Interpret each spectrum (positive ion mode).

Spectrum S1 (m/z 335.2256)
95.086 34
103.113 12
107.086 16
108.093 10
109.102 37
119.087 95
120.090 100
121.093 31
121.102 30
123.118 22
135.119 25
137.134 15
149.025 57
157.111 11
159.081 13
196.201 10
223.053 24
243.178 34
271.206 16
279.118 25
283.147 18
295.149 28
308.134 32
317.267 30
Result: Low-mass fragments fit 135.119 C10H15+, 103.113 C6H15O+. RT = 1243 s

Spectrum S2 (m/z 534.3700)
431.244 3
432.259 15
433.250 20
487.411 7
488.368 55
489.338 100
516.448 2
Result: Ranked ion formulas (unconfirmed): C27H52NO9+ 0.32. Neutral losses: CH2O2 to 488.368. RT = 1237 s

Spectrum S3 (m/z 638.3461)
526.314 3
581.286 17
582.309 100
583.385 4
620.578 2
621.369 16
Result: Tentative composition C33H54NO7P2+. This ion alone may not settle the call. RT = 1256 s

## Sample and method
Source: Mus musculus
Mass spectrometer: LTQ Orbitrap Velos
Preparation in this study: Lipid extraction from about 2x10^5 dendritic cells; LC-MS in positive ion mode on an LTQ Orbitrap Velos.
Treatment: mock inoculum
Method: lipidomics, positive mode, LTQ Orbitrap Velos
Time: 8 h
Material: dendritic cells
Project: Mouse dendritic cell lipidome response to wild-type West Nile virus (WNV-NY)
